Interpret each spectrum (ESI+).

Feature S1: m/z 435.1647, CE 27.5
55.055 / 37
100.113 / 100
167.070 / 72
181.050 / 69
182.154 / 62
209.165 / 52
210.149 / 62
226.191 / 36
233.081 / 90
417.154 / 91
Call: Ion C22H27O9+, likely [M+H]+ of C22H26O9; structure open. Class: Furanoid lignans. Estimated probability 0.98.
Annotated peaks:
  m/z 417.154 C22H25O8+ (H2O lost)
  m/z 233.081 C13H13O4+
  m/z 181.050 C9H9O4+
  m/z 167.070 C9H11O3+
  m/z 55.055 C4H7+
Possible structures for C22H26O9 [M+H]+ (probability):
  Ciwujiatone, COc1cc(C(=O)C2COC(c3cc(OC)c(O)c(OC)c3)C2CO)cc(OC)c1O, p=0.45
  not listed, p=0.55

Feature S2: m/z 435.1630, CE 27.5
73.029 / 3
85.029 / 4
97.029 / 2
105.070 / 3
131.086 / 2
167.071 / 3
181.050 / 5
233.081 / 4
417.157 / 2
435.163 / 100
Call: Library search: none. No confident formula. Low-mass fragments fit 167.071 C9H11O3+, 131.086 C10H11+, 105.070 C8H9+, 97.029 C5H5O2+.

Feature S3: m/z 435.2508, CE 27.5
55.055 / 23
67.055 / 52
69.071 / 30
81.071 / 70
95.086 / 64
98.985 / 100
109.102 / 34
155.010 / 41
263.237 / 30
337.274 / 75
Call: Tentatively the lipid LPA 18:2 (C21H39O7P, [M+H]+). Estimated probability 0.50.
Annotated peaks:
  m/z 337.274 C21H37O3+ (H3PO4 lost)
  m/z 263.237 C18H31O+ (C3H9O6P lost)
  m/z 155.010 C3H8O5P+
  m/z 109.102 C8H13+
  m/z 98.985 H4O4P+
  m/z 95.086 C7H11+
  m/z 81.071 C6H9+
  m/z 69.071 C5H9+
  m/z 67.055 C5H7+
  m/z 55.055 C4H7+

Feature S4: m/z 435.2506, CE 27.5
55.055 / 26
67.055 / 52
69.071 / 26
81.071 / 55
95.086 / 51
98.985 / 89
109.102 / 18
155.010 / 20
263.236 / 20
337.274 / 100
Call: Tentatively the lipid LPA 18:2 (C21H39O7P, [M+H]+). Estimated probability 0.50.
Annotated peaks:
  m/z 337.274 C21H37O3+ (H3PO4 lost)
  m/z 155.010 C3H8O5P+
  m/z 109.102 C8H13+
  m/z 98.985 H4O4P+
  m/z 95.086 C7H11+
  m/z 81.071 C6H9+
  m/z 69.071 C5H9+
  m/z 67.055 C5H7+
  m/z 55.055 C4H7+

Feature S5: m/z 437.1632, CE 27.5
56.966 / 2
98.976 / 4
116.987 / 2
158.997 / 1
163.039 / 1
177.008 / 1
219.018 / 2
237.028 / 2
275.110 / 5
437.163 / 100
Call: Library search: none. No confident formula. Precursor loses C6H10O5 to 275.110.

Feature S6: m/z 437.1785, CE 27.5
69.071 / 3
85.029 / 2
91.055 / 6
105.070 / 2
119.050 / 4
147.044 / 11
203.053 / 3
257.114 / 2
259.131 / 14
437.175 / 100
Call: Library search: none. No confident formula. Low-mass fragments fit 105.070 C8H9+, 91.055 C7H7+, 85.029 C4H5O2+. Possible markers: 91.055 (benzyl or tropylium).

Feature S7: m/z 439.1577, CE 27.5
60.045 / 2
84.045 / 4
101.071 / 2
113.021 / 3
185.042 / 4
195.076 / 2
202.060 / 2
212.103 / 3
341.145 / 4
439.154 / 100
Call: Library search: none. No confident formula. Low-mass fragments fit 101.071 C4H9N2O+.

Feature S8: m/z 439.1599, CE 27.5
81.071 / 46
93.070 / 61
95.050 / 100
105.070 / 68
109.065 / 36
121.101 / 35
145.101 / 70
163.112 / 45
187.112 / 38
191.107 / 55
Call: Best ion formula, uncertain: C21H27O10+. Estimated probability 0.66.
Annotated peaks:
  m/z 191.107 C12H15O2+
  m/z 187.112 C13H15O+
  m/z 163.112 C11H15O+
  m/z 145.101 C11H13+
  m/z 121.101 C9H13+
  m/z 109.065 C7H9O+
  m/z 105.070 C8H9+
  m/z 95.050 C6H7O+
  m/z 93.070 C7H9+
  m/z 81.071 C6H9+

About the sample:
Source given for the study: Platycodon grandiflorus
MS platform: Q Exactive
Data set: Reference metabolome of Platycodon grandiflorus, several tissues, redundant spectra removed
